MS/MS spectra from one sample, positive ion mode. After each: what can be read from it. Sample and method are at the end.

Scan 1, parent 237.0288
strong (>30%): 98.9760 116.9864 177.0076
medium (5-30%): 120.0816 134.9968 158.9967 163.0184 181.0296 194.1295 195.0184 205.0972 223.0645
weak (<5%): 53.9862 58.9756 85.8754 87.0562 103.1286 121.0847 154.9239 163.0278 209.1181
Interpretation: Reads as calcium adduct ion (CaC7H12NO4Na+). Estimated probability 0.77. RT = 278 s

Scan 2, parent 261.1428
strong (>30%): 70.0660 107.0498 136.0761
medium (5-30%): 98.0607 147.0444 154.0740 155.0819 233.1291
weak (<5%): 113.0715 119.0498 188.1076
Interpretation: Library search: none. No formula scored well. RT = 281 s

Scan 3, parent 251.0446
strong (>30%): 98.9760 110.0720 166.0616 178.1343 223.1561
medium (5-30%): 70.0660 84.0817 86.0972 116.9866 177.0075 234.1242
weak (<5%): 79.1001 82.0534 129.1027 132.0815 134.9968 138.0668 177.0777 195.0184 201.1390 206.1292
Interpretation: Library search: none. No formula scored well. By mass alone: 110.0720 C5H8N3+, 86.0972 C5H12N+. RT = 276 s

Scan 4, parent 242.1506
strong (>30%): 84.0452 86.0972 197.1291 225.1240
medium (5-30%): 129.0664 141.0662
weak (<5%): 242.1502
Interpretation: Tentatively CC(C)CC1NC(=O)C(CCC(N)=O)NC1=O or a related isomer (C11H19N3O3, [M+H]+). Likely class: Carboxylic acids and derivatives. Estimated probability 0.64. RT = 282 s.
Annotated peaks: m/z 242.1502 precursor; m/z 225.1240 C11H17N2O3+ loss of NH3; m/z 197.1291 C10H17N2O2+ loss of CH3NO; m/z 141.0662 C6H9N2O2+ loss of C5H11NO; m/z 129.0664 C5H9N2O2+ loss of C6H11NO; m/z 86.0972 C5H12N+ loss of C6H8N2O3; m/z 84.0452 C4H6NO+ loss of C7H14N2O2
Possible structures for C11H19N3O3 [M+H]+ (probability): CC(C)CC1NC(=O)C(CCC(N)=O)NC1=O: 64%; 3-(5-butan-2-yl-3,6-dioxopiperazin-2-yl)propanamide, CCC(C)C1NC(=O)C(CCC(N)=O)NC1=O (in silico): 3%; something else: 33%

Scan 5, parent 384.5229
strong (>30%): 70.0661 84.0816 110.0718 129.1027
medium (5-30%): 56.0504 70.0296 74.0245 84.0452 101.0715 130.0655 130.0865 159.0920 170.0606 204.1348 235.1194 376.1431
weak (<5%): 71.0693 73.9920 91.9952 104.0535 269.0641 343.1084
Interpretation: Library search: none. No formula scored well. By mass alone: 159.0920 C10H11N2+, 130.0865 C6H12NO2+, 130.0655 C9H8N+, 129.1027 C6H13N2O+, 110.0718 C5H8N3+, 101.0715 C4H9N2O+. RT = 277 s

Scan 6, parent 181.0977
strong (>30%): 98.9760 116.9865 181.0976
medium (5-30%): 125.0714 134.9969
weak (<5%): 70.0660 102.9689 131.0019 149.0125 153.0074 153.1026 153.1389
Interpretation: Composition C9H13N2O2+; not identified further. Possibly formed in the source. Much of the strong signal is not assigned to this ion. RT = 278 s

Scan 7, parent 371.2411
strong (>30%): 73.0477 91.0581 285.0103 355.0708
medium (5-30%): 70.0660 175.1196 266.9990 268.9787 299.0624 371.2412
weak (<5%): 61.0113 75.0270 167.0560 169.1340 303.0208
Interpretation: Likely siloxane background ion. Estimated probability 0.95. RT = 281 s

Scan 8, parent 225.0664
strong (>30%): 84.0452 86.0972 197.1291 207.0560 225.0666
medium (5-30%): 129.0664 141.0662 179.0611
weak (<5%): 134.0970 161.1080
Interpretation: Composition C13H9N2O2+; not identified further. RT = 281 s

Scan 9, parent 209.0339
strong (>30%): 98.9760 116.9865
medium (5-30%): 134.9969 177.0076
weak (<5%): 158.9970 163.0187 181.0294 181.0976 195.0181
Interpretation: Reads as calcium adduct ion (CaC5H13O6+). Estimated probability 0.86. RT = 277 s

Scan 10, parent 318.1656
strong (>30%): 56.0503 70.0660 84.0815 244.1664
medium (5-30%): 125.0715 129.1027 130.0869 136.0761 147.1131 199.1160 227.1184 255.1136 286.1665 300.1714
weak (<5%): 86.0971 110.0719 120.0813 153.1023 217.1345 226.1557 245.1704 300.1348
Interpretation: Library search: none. No formula scored well. Mass differences fit C2H2O3 to 244.1664. By mass alone: 147.1131 C6H15N2O2+, 136.0761 C8H10NO+, 130.0869 C6H12NO2+, 129.1027 C6H13N2O+, 125.0715 C6H9N2O+, 84.0815 C5H10N+. RT = 274 s

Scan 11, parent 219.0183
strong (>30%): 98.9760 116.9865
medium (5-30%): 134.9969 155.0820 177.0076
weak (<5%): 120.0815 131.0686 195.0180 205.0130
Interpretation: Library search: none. Candidate ion formulas, none certain: C4H13O6P2+ (35% of fragment height). Mass differences fit C2H2O to 177.0076. RT = 276 s

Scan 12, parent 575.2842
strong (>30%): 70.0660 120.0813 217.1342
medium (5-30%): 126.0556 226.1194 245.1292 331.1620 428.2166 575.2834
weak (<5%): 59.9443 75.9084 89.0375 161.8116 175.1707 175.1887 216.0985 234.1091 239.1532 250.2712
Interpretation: Likely NC(=O)CCC(NC(=O)C1CCCN1C(=O)C1CCCN1C(=O)C(N)Cc1ccccc1)C(=O)NC(CO)C(=O)O or a close isomer (C27H38N6O8, [M+H]+). Likely class: Polypeptides. Estimated probability 0.72. RT = 277 s.
Annotated peaks: m/z 575.2834 precursor; m/z 331.1620 C13H23N4O6+; m/z 245.1292 C14H17N2O2+; m/z 226.1194 C10H16N3O3+; m/z 217.1342 C13H17N2O+; m/z 216.0985 C8H14N3O4+; m/z 126.0556 C6H8NO2+; m/z 120.0813 C8H10N+; m/z 70.0660 C4H8N+
Possible structures for C27H38N6O8 [M+H]+ (probability): NC(=O)CCC(NC(=O)C1CCCN1C(=O)C1CCCN1C(=O)C(N)Cc1ccccc1)C(=O)NC(CO)C(=O)O: 72%; something else: 28%

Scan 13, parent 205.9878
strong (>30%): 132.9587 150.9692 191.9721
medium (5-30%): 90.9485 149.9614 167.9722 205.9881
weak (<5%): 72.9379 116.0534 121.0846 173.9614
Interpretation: Likely inorganic or metal-containing ion. Estimated probability 0.80. RT = 280 s

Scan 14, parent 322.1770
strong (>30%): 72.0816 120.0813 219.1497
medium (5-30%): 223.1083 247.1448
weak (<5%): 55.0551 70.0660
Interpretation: Likely Val-Phe-Gly, CC(C)C(N)C(=O)NC(Cc1ccccc1)C(=O)NCC(=O)O or a close isomer (C16H23N3O4, [M+H]+). Likely class: Polypeptides. Estimated probability 0.73. RT = 279 s.
Annotated peaks: m/z 247.1448 C14H19N2O2+ loss of C2H5NO2; m/z 223.1083 C11H15N2O3+ loss of C5H9NO; m/z 219.1497 C13H19N2O+ loss of C3H5NO3; m/z 120.0813 C8H10N+; m/z 72.0816 C4H10N+; m/z 70.0660 C4H8N+
Possible structures for C16H23N3O4 [M+H]+ (probability): Val-Phe-Gly, CC(C)C(N)C(=O)NC(Cc1ccccc1)C(=O)NCC(=O)O: 73%; something else: 27%

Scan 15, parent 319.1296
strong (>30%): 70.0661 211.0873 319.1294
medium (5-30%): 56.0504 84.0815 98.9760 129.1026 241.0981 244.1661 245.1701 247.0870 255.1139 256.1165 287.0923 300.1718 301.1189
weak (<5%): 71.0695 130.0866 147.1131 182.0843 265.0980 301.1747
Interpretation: Tentative composition C16H19N2O5+. Estimated probability 0.62. RT = 280 s.
Annotated peaks: m/z 319.1294 precursor; m/z 301.1189 C16H17N2O4+ loss of H2O; m/z 265.0980 C16H13N2O2+ loss of 3 H2O; m/z 255.1139 C15H15N2O2+ loss of CH2O2 + H2O; m/z 247.0870 C16H11N2O+ loss of H8O4; m/z 241.0981 C14H13N2O2+ loss of C2H6O3; m/z 211.0873 C13H11N2O+ loss of C3H8O4; m/z 130.0866 C6H12NO2+ loss of C10H7NO3; m/z 129.1026 C6H13N2O+ loss of C10H6O4; m/z 84.0815 C5H10N+; m/z 70.0661 C4H8N+; m/z 56.0504 C3H6N+
Possible structures for C16H18N2O5 [M+H]+ (probability): 1-(1H-benzo[f]benzimidazol-2-yl)pentane-1,2,3,4,5-pentol, OCC(O)C(O)C(O)C(O)c1nc2cc3ccccc3cc2[nH]1: 10%; 1-(9H-pyrido[3,4-b]indol-1-yl)pentane-1,2,3,4,5-pentol, OCC(O)C(O)C(O)C(O)c1nccc2c1[nH]c1ccccc12 (in silico): 7%; 1-(1H-perimidin-2-yl)pentane-1,2,3,4,5-pentol, OCC(O)C(O)C(O)C(O)C1=Nc2cccc3cccc(c23)N1: 5%; something else: 78%

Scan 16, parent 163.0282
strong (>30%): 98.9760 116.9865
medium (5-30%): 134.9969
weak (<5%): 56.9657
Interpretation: Likely inorganic or metal-containing ion. Estimated probability 0.80. RT = 280 s

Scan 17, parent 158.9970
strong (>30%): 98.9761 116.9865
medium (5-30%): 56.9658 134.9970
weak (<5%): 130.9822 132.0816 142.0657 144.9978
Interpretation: Likely inorganic or metal-containing ion. Estimated probability 0.80. RT = 276 s

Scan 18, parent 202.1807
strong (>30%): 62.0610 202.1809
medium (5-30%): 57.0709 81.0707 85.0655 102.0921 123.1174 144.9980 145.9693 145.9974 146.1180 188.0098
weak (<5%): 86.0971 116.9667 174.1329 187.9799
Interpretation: [M+H]+ of C11H23NO2, probably 4-Hydroxy-1-(2-hydroxyethyl)-2,2,6,6-tetramethylpiperidine, CC1(C)CC(O)CC(C)(C)N1CCO. Estimated probability 0.83. RT = 274 s.
Annotated peaks: m/z 202.1809 precursor; m/z 146.1180 C7H16NO2+ loss of C4H8; m/z 123.1174 C9H15+ loss of C2H9NO2; m/z 102.0921 C5H12NO+ loss of C6H12O; m/z 86.0971 C5H12N+ loss of C6H12O2; m/z 85.0655 C5H9O+ loss of C6H15NO; m/z 81.0707 C6H9+ loss of C5H15NO2; m/z 62.0610 C2H8NO+ loss of C9H16O; m/z 57.0709 C4H9+ loss of C7H15NO2
Possible structures for C11H23NO2 [M+H]+ (probability): 4-Hydroxy-1-(2-hydroxyethyl)-2,2,6,6-tetramethylpiperidine, CC1(C)CC(O)CC(C)(C)N1CCO: 83%; something else: 17%

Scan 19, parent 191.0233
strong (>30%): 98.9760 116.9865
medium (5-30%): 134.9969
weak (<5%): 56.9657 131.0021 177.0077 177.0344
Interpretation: Reads as calcium adduct ion (CaC5H11O5+). Estimated probability 0.88. RT = 275 s

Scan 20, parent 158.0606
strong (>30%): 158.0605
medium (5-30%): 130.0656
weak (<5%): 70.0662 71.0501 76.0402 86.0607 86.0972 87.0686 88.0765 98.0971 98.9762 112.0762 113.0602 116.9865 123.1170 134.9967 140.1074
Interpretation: Tentative composition C10H8NO+. Estimated probability 0.50. RT = 277 s.
Annotated peaks: m/z 158.0605 precursor; m/z 130.0656 C9H8N+ loss of CO
Possible structures for C10H9NO2 [M+H-H2O]+ (probability): Indole-3-acetic acid, O=C(O)Cc1c[nH]c2ccccc12: 30%; something else: 70%

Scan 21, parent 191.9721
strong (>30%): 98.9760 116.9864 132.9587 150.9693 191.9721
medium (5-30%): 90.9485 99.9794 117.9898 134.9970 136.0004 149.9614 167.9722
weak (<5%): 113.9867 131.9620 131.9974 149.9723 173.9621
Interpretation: Likely inorganic or metal-containing ion. Estimated probability 0.80. RT = 274 s

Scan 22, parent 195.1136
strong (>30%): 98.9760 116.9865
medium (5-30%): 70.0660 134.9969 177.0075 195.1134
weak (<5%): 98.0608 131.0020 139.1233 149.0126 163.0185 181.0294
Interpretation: Tentative composition C10H15N2O2+. Much of the strong signal is not assigned to this ion. RT = 274 s

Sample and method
Source: Pseudomonas frederiksbergensis
Instrument: Q Exactive
Preparation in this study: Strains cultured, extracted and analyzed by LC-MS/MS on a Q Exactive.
Strain: OS210
Dataset: Tiny Earth JGI strains Batch 1
